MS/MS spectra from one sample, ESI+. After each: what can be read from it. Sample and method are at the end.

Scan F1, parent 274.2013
95.049,414 <C6H7O+>
95.085,53 <C7H11+>
99.044,279 <C5H7O2+>
109.065,153 <C7H9O+>
135.080,61 <C9H11O+>
151.112,141
153.091,999
165.102,88
169.123,181 <C10H17O2+>
193.085,58
193.122,76 <C12H17O2+ (loss of C2H11NO2)>
211.133,833 <C12H19O3+ (loss of C2H9NO)>
221.116,52
229.144,79 <C12H21O4+ (loss of C2H7N)>
239.092,107
239.127,85
257.103,110
274.202,68 <C14H28NO4+ (precursor)>
ID: Ion formula C14H28NO4+; adduct and structure open. This scan alone may not settle the call. tR 3.7 min.

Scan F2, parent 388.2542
87.044,45 <C4H7O2+>
89.060,999 <C4H9O2+>
131.071,21
133.086,705 <C6H13O3+>
177.112,190 <C8H17O4+>
221.138,25
239.149,21
283.175,36
289.108,24
307.118,33
327.202,35
335.113,44
353.124,47
371.228,294 <C16H35O9+ (loss of NH3)>
ID: Tentatively Octaethylene glycol, OCCOCCOCCOCCOCCOCCOCCOCCO (C16H34O9, [M+NH4]+). tR 3.7 min.
Ranked candidates for C16H34O9 [M+NH4]+: Octaethylene glycol, OCCOCCOCCOCCOCCOCCOCCOCCO: 60%; not listed: 40%

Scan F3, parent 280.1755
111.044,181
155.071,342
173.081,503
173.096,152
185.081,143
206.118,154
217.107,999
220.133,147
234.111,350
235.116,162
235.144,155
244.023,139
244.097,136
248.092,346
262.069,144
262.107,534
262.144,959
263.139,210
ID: Ion C12H26NO6+, likely [M+NH4]+ of C12H22O6; structure open. tR 3.7 min.

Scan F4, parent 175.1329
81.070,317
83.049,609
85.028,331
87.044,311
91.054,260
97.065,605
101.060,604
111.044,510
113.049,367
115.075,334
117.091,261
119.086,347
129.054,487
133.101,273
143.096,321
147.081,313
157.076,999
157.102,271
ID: Ion C9H19O3+, likely [M+H]+ of C9H18O3; structure open. tR 3.6 min.

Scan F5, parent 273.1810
83.049,21
96.081,51 <C6H10N+>
111.044,81 <C6H7O2+>
114.092,999 <C6H12NO+>
115.076,42 <C6H11O2+>
128.071,32
129.055,29
131.118,53 <C6H15N2O+>
143.070,34
161.081,24
206.118,44 <C12H16NO2+ (loss of CH9NO2)>
224.129,68 <C12H18NO3+ (loss of CH7NO)>
241.155,229 <C12H21N2O3+ (loss of CH4O)>
273.181,113 <C13H25N2O4+ (precursor)>
ID: Ion C13H25N2O4+, likely [M+H]+ of C13H24N2O4; structure open. Likely class: Fatty Acyls. tR 4.0 min.
Ranked candidates for C13H24N2O4 [M+H]+: NC(=O)CCCCCNC(=O)CCCCCC(=O)O (in silico): 7%; COC(=O)CCCCC(=O)NCCCCCC(N)=O (in silico): 5%; not listed: 88%

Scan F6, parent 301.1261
83.049,29 <C5H7O+>
97.065,36 <C6H9O+>
107.086,31 <C8H11+>
109.065,33 <C7H9O+>
125.060,30 <C7H9O2+>
133.101,35 <C10H13+>
163.075,38 <C10H11O2+>
177.091,52 <C11H13O2+>
179.106,29 <C11H15O2+>
191.106,49
205.086,40 <C12H13O3+ (loss of H9NaO4)>
219.102,71
237.112,46
265.107,62
266.107,38
283.116,35 <C12H20NaO6+ (loss of H2O)>
284.118,45
301.126,999 <C12H22NaO7+ (precursor)>
ID: Ion C12H22NaO7+, likely [M+Na]+ of C12H22O7; structure open. Another ion of the same compound would help confirm this. tR 3.9 min.

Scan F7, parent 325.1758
173.096,32 <C12H13O+>
179.119,44 <C10H15N2O+>
219.102,32 <C13H15O3+>
243.103,35 <C15H15O3+ (loss of CH10N2O2)>
251.140,178 <C13H19N2O3+ (loss of C3H6O2)>
261.116,37
262.107,65 <C14H16NO4+ (loss of C2H9NO)>
265.118,33 <C13H17N2O4+ (loss of C3H8O)>
266.163,150 <C14H22N2O3+•>
279.133,56
280.117,81
289.116,45
290.103,45
293.114,37
307.128,176
308.114,117
310.152,147 <C15H22N2O5+•>
325.175,999 <C16H25N2O5+ (precursor)>
ID: Tentative composition C16H25N2O5+. tR 3.6 min.

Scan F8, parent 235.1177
83.049,122 <C5H7O+>
86.097,46
89.060,69 <C4H9O2+>
101.023,20
101.060,334 <C5H9O2+>
107.070,39
111.044,535 <C6H7O2+>
127.075,25
129.055,257 <C6H9O3+>
143.034,56
147.065,79 <C6H11O4+ (loss of C4H8O2)>
155.070,547 <C8H11O3+ (loss of C2H8O3)>
173.081,999 <C8H13O4+ (loss of C2H6O2)>
199.097,78 <C10H15O4+ (loss of 2 H2O)>
217.107,587 <C10H17O5+ (loss of H2O)>
ID: Tentatively 6-[2-(2-hydroxyethoxy)ethoxy]-6-oxohexanoic acid, O=C(O)CCCCC(=O)OCCOCCO (C10H18O6, [M+H]+). Likely class: Hydroxy acids and derivatives. tR 3.8 min.
Ranked candidates for C10H18O6 [M+H]+: 6-[2-(2-hydroxyethoxy)ethoxy]-6-oxohexanoic acid, O=C(O)CCCCC(=O)OCCOCCO: 53%; bis(2-hydroxyethyl) hexanedioate, O=C(CCCCC(=O)OCCO)OCCO: 18%; not listed: 29%

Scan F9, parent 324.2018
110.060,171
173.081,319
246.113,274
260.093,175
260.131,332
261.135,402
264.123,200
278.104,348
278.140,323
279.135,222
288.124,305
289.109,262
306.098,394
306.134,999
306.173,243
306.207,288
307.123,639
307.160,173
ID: Ion formula C14H30NO7+; adduct and structure open. This scan alone may not settle the call. tR 4.0 min.

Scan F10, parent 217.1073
83.049,137 <C5H7O+>
89.060,76 <C4H9O2+>
95.049,61 <C6H7O+>
96.053,72
99.044,65 <C5H7O2+>
101.060,121 <C5H9O2+>
111.044,482 <C6H7O2+>
111.081,60 <C7H11O+>
129.055,205 <C6H9O3+ (loss of C4H8O2)>
136.084,70
155.070,901 <C8H11O3+ (loss of C2H6O2)>
164.079,131
173.081,768 <C8H13O4+ (loss of C2H4O)>
181.086,58 <C10H13O3+ (loss of 2 H2O)>
182.089,999
199.097,125 <C10H15O4+ (loss of H2O)>
200.100,221
217.108,648 <C10H17O5+ (precursor)>
ID: Ion C10H17O5+, likely [M+H]+ of C10H16O5; structure open. This scan alone may not settle the call. tR 3.9 min.
Ranked candidates: Lactone G (AA-DEG), O=C1CCCCC(=O)OCCOCCO1 as [M+H]+: 11%; bis(2-hydroxyethyl) hexanedioate, O=C(CCCCC(=O)OCCO)OCCO as [M+H-H2O]+: 3%; not listed: 86%

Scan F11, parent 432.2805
87.044,52 <C4H7O2+>
89.060,999 <C4H9O2+ (piece *CCOCCO)>
131.070,28
133.086,724 <C6H13O3+ (piece *CCOCCOCCO)>
177.112,190 <C8H17O4+ (piece *CCOCCOCCOCCO)>
221.139,31
283.176,25
327.202,25
333.134,21
351.108,26
371.228,26
379.096,22
379.143,27
397.155,25
415.254,225 <C18H39O10+ (loss of NH3)>
ID: Likely Nonaethylene glycol, OCCOCCOCCOCCOCCOCCOCCOCCOCCO (C18H38O10, [M+NH4]+). Likely class: Organooxygen compounds. tR 3.9 min.
Ranked candidates for C18H38O10 [M+NH4]+: Nonaethylene glycol, OCCOCCOCCOCCOCCOCCOCCOCCOCCO: 88%; not listed: 12%

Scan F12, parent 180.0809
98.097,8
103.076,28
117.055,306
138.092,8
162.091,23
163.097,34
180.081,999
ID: Small ions: 103.076 C5H11O2+. Formula: undetermined. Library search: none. tR 3.9 min.

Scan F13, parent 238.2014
85.065,34
87.044,42 <C4H7O2+>
89.060,68 <C4H9O2+>
99.080,30
107.070,110 <C4H11O3+>
115.076,49 <C6H11O2+>
117.091,697 <C6H13O2+>
135.101,48 <C6H15O3+>
175.133,50 <C9H19O3+ (loss of C2H9NO)>
178.086,26
192.102,34
192.138,30
193.144,999 <C9H21O4+ (loss of C2H7N)>
206.081,26
220.061,24
220.097,55
220.134,101
238.201,51 <C11H28NO4+ (precursor)>
ID: Tentative composition C11H28NO4+. Likely class: Organooxygen compounds. tR 3.6 min.
Ranked candidates for C11H24O4 [M+NH4]+: 1-[1-(1-ethoxypropan-2-yloxy)propan-2-yloxy]propan-2-ol, CCOCC(C)OCC(C)OCC(C)O: 12%; 3-[3-(3-ethoxypropoxy)propoxy]propan-1-ol, CCOCCCOCCCOCCCO: 5%; not listed: 83%

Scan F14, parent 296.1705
83.049,31
89.060,91 <C4H9O2+>
101.060,45 <C5H9O2+>
111.044,102 <C6H7O2+>
129.055,37
133.086,30
151.097,217 <C6H15O4+>
155.070,372 <C8H11O3+>
173.081,999
217.107,40 <C10H17O5+ (loss of C2H9NO2)>
261.134,646 <C12H21O6+ (loss of H2O + NH3)>
ID: Ion formula C12H26NO7+; adduct and structure open. tR 4.0 min.

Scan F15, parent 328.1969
87.044,27
89.060,258 <C4H9O2+>
103.039,23
117.055,999 <C5H9O3+>
133.086,157 <C6H13O3+>
161.081,81 <C7H13O4+>
177.113,49 <C8H17O4+>
219.102,27
247.096,36
265.105,34
275.096,31
275.128,34
293.103,74
293.139,51
310.130,38
311.116,62
311.172,162
328.193,47 <C13H30NO8+ (precursor)>
ID: [M+NH4]+ of C13H26O8; a weak lead is COC(=O)COCCOCCOCCOCCOCCO or something close to it. tR 3.9 min.
Ranked candidates for C13H26O8 [M+NH4]+: COC(=O)COCCOCCOCCOCCOCCO: 24%; not listed: 76%

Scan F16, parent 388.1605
247.096,178 <C14H15O4+>
261.113,260 <C15H17O4+>
275.092,171 <C15H15O5+>
279.123,176 <C15H19O5+>
289.107,394 <C16H17O5+ (loss of CH9NO4)>
289.144,228
293.102,208 <C15H17O6+ (loss of C2H9NO3)>
307.118,521 <C16H19O6+ (loss of CH7NO3)>
317.103,238 <C17H17O6+ (loss of H9NO3)>
317.139,270
325.129,349 <C16H21O7+ (loss of CH5NO2)>
326.021,381
335.113,603 <C17H19O7+ (loss of 2 H2O + NH3)>
335.150,321
353.124,870 <C17H21O8+ (loss of H2O + NH3)>
353.160,209
371.043,999
371.132,301
ID: Ion C17H26NO9+, likely [M+NH4]+ of C17H22O9; structure open. Likely class: Prenol lipids. tR 4.1 min.

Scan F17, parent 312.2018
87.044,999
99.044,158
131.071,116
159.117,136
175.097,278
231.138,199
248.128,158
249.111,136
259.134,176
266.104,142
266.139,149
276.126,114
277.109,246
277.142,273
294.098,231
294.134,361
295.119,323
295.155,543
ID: Ion C13H30NO7+, likely [M+NH4]+ of C13H26O7; structure open. Much of the strong signal is not assigned to this ion. tR 4.1 min.

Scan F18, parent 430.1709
87.044,386 <C4H7O2+>
285.112,234 <C17H17O4+>
303.123,294 <C17H19O5+>
313.106,280
331.117,670 <C18H19O6+ (loss of CH9NO4)>
335.113,218 <C17H19O7+ (loss of C2H9NO3)>
349.091,320 <C17H17O8+ (loss of C2H11NO2)>
349.129,670 <C18H21O7+ (loss of CH7NO3)>
359.113,449 <C19H19O7+ (loss of H9NO3)>
359.150,223
367.098,262
367.144,290
377.078,295
377.123,948 <C19H21O8+ (loss of 2 H2O + NH3)>
377.162,237
395.095,353
395.137,999
413.148,377
ID: Ion C19H28NO10+, likely [M+NH4]+ of C19H24O10; structure open. tR 3.6 min.

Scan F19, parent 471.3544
83.086,17 <C6H11+>
100.112,290 <C6H14N+>
114.091,14 <C6H12NO+>
128.071,22 <C6H10NO2+>
182.154,48 <C11H20NO+>
209.165,142 <C12H21N2O+>
210.149,194 <C12H20NO2+>
226.192,20 <C12H24N3O+>
227.176,41 <C12H23N2O2+>
228.160,39 <C12H22NO3+>
245.186,36 <C12H25N2O3+>
326.281,14 <C18H36N3O2+>
336.229,16
337.212,23
343.307,22 <C18H39N4O2+>
435.332,23
453.343,90 <C24H45N4O4+ (loss of H2O)>
471.355,999 <C24H47N4O5+ (precursor)>
ID: [M+H]+ of C24H46N4O5; a weak lead is NCCCCCCNC(=O)CCCCC(=O)NCCCCCCNC(=O)CCCCC(=O)O or something close to it. tR 3.9 min.
Ranked candidates for C24H46N4O5 [M+H]+: NCCCCCCNC(=O)CCCCC(=O)NCCCCCCNC(=O)CCCCC(=O)O: 40%; not listed: 60%

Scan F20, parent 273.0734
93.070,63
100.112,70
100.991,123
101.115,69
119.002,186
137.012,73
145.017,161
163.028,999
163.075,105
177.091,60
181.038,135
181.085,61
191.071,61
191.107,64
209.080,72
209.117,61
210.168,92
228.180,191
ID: Small ions: 93.070 C7H9+. Formula: undetermined. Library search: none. tR 3.6 min.

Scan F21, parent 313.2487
100.112,219 <C6H14N+>
168.175,65 <C11H22N+>
185.201,47 <C11H25N2+>
189.091,16
203.107,18
209.165,41 <C12H21N2O+>
210.149,22 <C12H20NO2+>
217.086,16
231.102,17
235.095,30
245.186,48 <C12H25N2O3+ (loss of C5H8)>
249.111,24
250.107,17
268.156,17
277.108,28
295.122,26
296.115,23
313.249,999 <C17H33N2O3+ (precursor)>
ID: Tentative composition C17H33N2O3+. This scan alone may not settle the call. tR 3.8 min.

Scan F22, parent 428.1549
255.104,194
283.097,183 <C17H15O4+>
301.107,355 <C17H17O5+>
301.143,193 <C18H21O4+>
311.129,197
319.118,290 <C17H19O6+>
329.103,270 <C18H17O6+ (loss of CH9NO4)>
329.139,382
347.113,569 <C18H19O7+ (loss of CH7NO3)>
347.150,324
357.096,181
357.134,294
365.124,384 <C18H21O8+ (loss of CH5NO2)>
375.107,583 <C19H19O8+ (loss of 2 H2O + NH3)>
375.145,515
393.114,999
393.157,359
411.125,536
ID: Ion C19H26NO10+, likely [M+NH4]+ of C19H22O10; structure open. tR 3.7 min.

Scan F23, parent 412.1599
241.123,153 <C16H17O2+>
271.097,166 <C16H15O4+>
285.113,283 <C17H17O4+>
303.123,200 <C17H19O5+>
313.108,253 <C18H17O5+ (loss of CH9NO4)>
313.144,170
331.118,475 <C18H19O6+ (loss of CH7NO3)>
331.155,219
341.101,168 <C19H17O6+ (loss of H9NO3)>
341.140,162
349.131,343
359.113,429 <C19H19O7+ (loss of 2 H2O + NH3)>
359.151,262
377.122,999 <C19H21O8+ (loss of H2O + NH3)>
377.163,278
394.152,177
395.134,608 <C19H23O9+ (loss of NH3)>
412.155,249
ID: Ion C19H26NO9+, likely [M+NH4]+ of C19H22O9; structure open. tR 3.7 min.

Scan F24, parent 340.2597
96.081,195 <C6H10N+>
113.107,90 <C6H13N2+>
114.091,198 <C6H12NO+>
209.165,490 <C12H21N2O+>
226.191,57 <C12H24N3O+>
227.176,214 <C12H23N2O2+>
322.249,999 <C18H32N3O2+ (loss of H2O)>
340.260,902 <C18H34N3O3+ (precursor)>
ID: Likely O=C1CCCCCNC(=O)CCCCCNC(=O)CCCCCN1 (C18H33N3O3, [M+H]+). Likely class: Lactams. tR 3.8 min.
Ranked candidates for C18H33N3O3 [M+H]+: O=C1CCCCCNC(=O)CCCCCNC(=O)CCCCCN1: 75%; not listed: 25%

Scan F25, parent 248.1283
88.076,52 <C4H10NO+>
106.086,111 <C4H12NO2+>
109.065,15 <C7H9O+>
139.075,17 <C8H11O2+>
153.091,25 <C9H13O2+ (loss of C5H5NO)>
167.070,19 <C9H11O3+ (loss of C5H7N)>
167.107,15 <C10H15O2+ (loss of C4H3NO)>
171.065,20
185.082,16
187.133,23
188.107,16 <C12H14NO+ (loss of C2H4O2)>
195.102,22 <C11H15O3+ (loss of C3H3N)>
202.123,16 <C13H16NO+ (loss of CH2O2)>
213.076,40
213.112,39
230.117,36 <C14H16NO2+ (loss of H2O)>
231.086,24
248.129,999 <C14H18NO3+ (precursor)>
ID: Tentative composition C14H18NO3+. tR 3.5 min.

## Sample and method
Source given for the study: environmental samples
MS platform: Q Exactive
Setting: coral reef
Material: reef water dissolved organic matter
Study: Moorea2021 Diel PearlJam Recharge
Keywords: Coral reefs, DOM
